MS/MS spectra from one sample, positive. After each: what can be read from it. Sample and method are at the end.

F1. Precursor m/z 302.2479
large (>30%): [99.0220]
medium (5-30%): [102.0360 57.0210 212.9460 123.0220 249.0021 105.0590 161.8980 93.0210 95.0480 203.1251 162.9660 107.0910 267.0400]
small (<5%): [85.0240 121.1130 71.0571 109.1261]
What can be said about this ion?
Ion formula probably C20H32NO+. Observed at 3.0 min.
Possible structures for C20H31NO [M+H]+ (probability): OC(CCN1CCCCC1)(c1ccccc1)C1CCCCC1: 0.06; 3-phenyl-N-undecylprop-2-enamide, CCCCCCCCCCCNC(=O)C=Cc1ccccc1: 0.04; none of these: 0.90
Peak formulas, by exact mass: 95.0480 C6H7O+

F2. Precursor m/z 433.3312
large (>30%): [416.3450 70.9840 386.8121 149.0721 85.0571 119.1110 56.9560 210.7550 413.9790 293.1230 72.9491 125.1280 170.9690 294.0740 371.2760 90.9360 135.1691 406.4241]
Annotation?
Ion formula probably C27H45O4+. Much of the strong signal is not assigned to this ion. Observed at 3.0 min.

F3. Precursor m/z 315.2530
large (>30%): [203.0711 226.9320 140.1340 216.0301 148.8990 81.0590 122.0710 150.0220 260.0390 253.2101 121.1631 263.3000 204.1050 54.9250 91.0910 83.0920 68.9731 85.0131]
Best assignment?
Ion formula probably C18H35O4+. This scan alone may not settle the call. Much of the strong signal is not assigned to this ion. Observed at 3.0 min.

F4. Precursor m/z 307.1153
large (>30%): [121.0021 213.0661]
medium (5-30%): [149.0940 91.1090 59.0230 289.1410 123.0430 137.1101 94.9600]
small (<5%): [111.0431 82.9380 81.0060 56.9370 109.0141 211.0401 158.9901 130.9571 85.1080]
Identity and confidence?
Ion formula probably C14H20NaO6+. Another ion of the same compound would help confirm this. Much of the strong signal is not assigned to this ion. Observed at 3.0 min.

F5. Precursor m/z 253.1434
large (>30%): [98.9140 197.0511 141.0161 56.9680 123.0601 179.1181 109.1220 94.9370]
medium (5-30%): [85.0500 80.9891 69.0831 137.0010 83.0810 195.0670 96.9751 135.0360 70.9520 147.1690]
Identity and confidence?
Unknown. Observed at 3.0 min.

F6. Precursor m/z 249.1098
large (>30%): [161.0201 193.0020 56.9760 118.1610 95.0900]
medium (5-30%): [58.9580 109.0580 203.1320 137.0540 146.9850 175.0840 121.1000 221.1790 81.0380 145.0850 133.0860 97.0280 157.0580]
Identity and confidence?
Ion formula probably C12H18NaO4+. Much of the strong signal is not assigned to this ion. Observed at 3.0 min.

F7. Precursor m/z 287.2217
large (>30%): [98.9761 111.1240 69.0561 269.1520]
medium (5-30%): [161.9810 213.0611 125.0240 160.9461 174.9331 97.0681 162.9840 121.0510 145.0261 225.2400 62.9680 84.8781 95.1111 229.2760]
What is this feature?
Ion formula probably C16H31O4+. Much of the strong signal is not assigned to this ion. Observed at 3.0 min.

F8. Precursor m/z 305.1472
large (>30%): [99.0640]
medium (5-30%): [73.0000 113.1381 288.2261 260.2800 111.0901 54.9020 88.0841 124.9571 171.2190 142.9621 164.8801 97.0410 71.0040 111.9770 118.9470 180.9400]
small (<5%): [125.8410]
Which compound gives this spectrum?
Ion formula probably C14H22N2NaO4+. Another ion of the same compound would help confirm this. Observed at 3.0 min.

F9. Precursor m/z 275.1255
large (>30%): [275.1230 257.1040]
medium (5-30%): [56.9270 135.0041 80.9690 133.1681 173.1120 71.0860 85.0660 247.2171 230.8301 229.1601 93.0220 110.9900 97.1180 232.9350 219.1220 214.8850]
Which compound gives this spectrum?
Ion formula probably C14H20NaO4+. Much of the strong signal is not assigned to this ion. Observed at 3.0 min.

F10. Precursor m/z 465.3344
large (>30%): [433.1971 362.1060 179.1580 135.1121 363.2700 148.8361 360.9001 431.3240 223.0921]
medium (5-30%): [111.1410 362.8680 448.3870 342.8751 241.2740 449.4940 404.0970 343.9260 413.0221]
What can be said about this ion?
Unknown. Observed at 3.0 min.

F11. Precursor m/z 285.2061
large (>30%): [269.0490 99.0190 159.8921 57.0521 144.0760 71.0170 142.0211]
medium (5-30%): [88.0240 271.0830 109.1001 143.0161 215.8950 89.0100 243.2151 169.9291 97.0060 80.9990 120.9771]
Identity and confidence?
Ion formula probably C16H29O4+. Much of the strong signal is not assigned to this ion. Observed at 3.0 min.

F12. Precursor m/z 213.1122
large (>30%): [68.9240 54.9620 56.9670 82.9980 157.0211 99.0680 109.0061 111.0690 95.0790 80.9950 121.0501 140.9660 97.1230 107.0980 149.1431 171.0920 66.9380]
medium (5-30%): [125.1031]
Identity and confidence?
No annotation. Observed at 3.0 min.

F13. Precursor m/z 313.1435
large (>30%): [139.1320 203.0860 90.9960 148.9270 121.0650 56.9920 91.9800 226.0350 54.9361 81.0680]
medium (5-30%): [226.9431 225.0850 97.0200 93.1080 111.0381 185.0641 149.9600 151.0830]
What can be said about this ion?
Ion formula probably C19H21O4+. Much of the strong signal is not assigned to this ion. Observed at 3.0 min.

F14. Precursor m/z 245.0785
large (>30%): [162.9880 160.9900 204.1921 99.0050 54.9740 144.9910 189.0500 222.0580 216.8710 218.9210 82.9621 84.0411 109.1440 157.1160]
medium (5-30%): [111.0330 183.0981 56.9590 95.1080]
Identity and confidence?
Ion formula probably C12H14NaO4+. This scan alone may not settle the call. Much of the strong signal is not assigned to this ion. Observed at 3.0 min.

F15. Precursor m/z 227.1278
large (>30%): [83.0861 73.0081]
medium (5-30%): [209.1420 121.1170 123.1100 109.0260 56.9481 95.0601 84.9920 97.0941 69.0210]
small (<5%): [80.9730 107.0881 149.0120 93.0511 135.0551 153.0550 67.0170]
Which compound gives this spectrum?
C12H19O4+; most likely C12H18O4 as [M+H]+. No structure assigned. Observed at 3.0 min.
Peak formulas, by exact mass: 84.9920 C3HO3+; 83.0861 C6H11+

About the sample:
Organism: Homo sapiens
Mass spectrometer: Orbitrap Eclipse
Sample: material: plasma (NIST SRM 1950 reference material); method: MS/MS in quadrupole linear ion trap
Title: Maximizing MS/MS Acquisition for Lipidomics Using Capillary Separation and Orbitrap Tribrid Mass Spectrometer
